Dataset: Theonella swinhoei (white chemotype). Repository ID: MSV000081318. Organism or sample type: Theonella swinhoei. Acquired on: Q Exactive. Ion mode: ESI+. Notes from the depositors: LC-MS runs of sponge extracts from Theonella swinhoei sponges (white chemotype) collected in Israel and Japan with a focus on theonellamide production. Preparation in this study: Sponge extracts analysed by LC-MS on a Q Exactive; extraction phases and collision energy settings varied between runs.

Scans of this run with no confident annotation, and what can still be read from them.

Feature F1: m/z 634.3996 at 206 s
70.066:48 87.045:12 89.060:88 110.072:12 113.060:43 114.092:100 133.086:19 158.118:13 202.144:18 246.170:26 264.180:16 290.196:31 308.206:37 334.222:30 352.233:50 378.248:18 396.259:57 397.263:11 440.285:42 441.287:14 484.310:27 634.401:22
Fragments with one fitting formula: 114.092 C6H12NO+, 113.060 C6H9O2+, 110.072 C5H8N3+, 89.060 C4H9O2+, 87.045 C4H7O2+, 70.066 C4H8N+.

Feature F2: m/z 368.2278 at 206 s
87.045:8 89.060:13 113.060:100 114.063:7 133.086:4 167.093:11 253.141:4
Fragments with one fitting formula: 113.060 C6H9O2+, 89.060 C4H9O2+, 87.045 C4H7O2+.

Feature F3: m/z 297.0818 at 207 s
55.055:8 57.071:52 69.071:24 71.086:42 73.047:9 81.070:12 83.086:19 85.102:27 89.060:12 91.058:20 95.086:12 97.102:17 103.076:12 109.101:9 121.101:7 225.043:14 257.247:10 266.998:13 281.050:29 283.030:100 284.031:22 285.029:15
Fragments with one fitting formula: 103.076 C5H11O2+, 95.086 C7H11+, 89.060 C4H9O2+, 85.102 C6H13+, 83.086 C6H11+, 81.070 C6H9+, 71.086 C5H11+, 69.071 C5H9+, 57.071 C4H9+, 55.055 C4H7+.

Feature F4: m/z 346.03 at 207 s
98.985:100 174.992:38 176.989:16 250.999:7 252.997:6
No annotation.

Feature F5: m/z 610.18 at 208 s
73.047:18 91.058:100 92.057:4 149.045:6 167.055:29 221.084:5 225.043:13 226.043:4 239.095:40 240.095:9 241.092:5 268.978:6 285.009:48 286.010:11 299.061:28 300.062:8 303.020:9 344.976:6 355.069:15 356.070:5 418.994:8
Reads as siloxane background ion. Confidence 0.95.

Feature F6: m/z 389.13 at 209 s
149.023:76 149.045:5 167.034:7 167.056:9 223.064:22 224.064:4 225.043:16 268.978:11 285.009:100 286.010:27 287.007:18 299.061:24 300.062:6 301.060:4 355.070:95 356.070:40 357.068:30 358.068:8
Reads as siloxane background ion. Confidence 0.95.

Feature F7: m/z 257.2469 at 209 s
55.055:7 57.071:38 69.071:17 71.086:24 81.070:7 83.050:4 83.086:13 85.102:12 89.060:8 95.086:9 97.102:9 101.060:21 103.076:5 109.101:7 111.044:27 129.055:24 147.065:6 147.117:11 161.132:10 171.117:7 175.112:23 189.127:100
Fragments with one fitting formula: 103.076 C5H11O2+, 101.060 C5H9O2+, 97.102 C7H13+, 89.060 C4H9O2+, 85.102 C6H13+, 83.086 C6H11+, 71.086 C5H11+, 69.071 C5H9+, 57.071 C4H9+.

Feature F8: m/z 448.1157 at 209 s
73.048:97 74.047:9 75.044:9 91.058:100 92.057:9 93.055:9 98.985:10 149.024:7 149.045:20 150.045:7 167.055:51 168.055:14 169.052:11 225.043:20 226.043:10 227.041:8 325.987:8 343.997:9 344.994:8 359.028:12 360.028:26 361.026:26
Fragments with one fitting formula: 169.052 C9H5N4+, 93.055 C3H9O3+, 75.044 C3H7O2+.

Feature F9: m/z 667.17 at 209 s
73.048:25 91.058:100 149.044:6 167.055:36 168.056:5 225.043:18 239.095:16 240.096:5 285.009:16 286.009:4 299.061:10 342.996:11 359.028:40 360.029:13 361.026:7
Reads as siloxane background ion. Confidence 0.95.

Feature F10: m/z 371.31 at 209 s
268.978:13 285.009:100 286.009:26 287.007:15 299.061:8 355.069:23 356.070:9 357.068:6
Reads as siloxane background ion. Confidence 0.95.

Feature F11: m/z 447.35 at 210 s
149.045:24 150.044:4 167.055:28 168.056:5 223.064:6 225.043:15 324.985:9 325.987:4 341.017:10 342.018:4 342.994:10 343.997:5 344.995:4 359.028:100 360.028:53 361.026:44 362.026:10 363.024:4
Reads as siloxane background ion. Confidence 0.95.

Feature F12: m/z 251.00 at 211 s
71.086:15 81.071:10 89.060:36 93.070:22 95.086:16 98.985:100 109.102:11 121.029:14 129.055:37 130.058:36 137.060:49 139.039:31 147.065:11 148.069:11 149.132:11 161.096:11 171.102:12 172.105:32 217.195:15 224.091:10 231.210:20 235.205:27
No confident match or formula.

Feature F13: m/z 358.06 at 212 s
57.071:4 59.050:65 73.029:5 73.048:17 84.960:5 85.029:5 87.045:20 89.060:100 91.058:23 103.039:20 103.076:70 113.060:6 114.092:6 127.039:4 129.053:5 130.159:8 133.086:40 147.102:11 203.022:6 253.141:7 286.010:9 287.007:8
Fragments with one fitting formula: 133.086 C6H13O3+, 130.159 C8H20N+, 114.092 C6H12NO+, 113.060 C6H9O2+, 103.076 C5H11O2+, 103.039 C4H7O3+, 89.060 C4H9O2+, 87.045 C4H7O2+, 85.029 C4H5O2+, 59.050 C3H7O+.

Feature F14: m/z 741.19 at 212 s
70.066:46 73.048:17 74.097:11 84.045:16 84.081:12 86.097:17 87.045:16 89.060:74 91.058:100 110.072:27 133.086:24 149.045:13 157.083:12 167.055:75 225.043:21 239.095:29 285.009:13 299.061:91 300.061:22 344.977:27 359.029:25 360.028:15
Reads as siloxane background ion. Confidence 0.95.

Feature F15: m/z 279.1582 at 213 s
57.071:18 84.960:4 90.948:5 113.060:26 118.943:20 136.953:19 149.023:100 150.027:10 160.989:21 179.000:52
Fragments with one fitting formula: 113.060 C6H9O2+, 57.071 C4H9+.

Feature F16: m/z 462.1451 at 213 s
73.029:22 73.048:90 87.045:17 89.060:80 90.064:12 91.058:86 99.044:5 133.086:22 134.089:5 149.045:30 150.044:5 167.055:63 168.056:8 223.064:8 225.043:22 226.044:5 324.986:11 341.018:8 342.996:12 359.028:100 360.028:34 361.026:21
Reads as siloxane background ion. Confidence 0.95.

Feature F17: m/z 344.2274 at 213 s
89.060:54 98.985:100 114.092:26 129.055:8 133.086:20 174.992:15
Fragments with one fitting formula: 129.055 C6H9O3+, 114.092 C6H12NO+, 89.060 C4H9O2+.

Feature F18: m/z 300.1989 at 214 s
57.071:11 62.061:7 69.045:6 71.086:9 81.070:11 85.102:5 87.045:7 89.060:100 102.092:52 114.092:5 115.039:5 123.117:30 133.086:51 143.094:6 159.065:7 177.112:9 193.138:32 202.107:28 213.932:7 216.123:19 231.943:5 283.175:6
Fragments with one fitting formula: 123.117 C9H15+, 114.092 C6H12NO+, 102.092 C5H12NO+, 89.060 C4H9O2+, 87.045 C4H7O2+, 85.102 C6H13+, 81.070 C6H9+, 71.086 C5H11+, 69.045 C3H5N2+, 62.061 C2H8NO+, 57.071 C4H9+.

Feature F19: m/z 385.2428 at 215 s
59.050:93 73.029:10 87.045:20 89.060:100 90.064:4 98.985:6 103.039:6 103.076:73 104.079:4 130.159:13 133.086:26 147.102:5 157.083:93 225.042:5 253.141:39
Fragments with one fitting formula: 130.159 C8H20N+, 103.076 C5H11O2+, 103.039 C4H7O3+, 89.060 C4H9O2+, 87.045 C4H7O2+, 73.029 C3H5O2+, 59.050 C3H7O+.

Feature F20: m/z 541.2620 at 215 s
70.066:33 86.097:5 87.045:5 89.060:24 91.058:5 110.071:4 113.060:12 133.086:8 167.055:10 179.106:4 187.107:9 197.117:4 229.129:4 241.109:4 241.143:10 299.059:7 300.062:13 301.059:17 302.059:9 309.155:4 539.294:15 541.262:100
Fragments with one fitting formula: 113.060 C6H9O2+, 89.060 C4H9O2+, 87.045 C4H7O2+, 86.097 C5H12N+, 70.066 C4H8N+.

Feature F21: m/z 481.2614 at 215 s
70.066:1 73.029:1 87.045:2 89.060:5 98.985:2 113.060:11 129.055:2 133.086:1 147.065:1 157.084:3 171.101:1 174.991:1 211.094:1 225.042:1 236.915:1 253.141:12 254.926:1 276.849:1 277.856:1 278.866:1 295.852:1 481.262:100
Fragments with one fitting formula: 113.060 C6H9O2+, 89.060 C4H9O2+, 87.045 C4H7O2+, 73.029 C3H5O2+, 70.066 C4H8N+.

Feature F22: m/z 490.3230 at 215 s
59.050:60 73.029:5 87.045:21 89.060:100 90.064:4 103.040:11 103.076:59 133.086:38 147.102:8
Fragments with one fitting formula: 133.086 C6H13O3+, 103.076 C5H11O2+, 103.040 C4H7O3+, 89.060 C4H9O2+, 87.045 C4H7O2+, 59.050 C3H7O+.
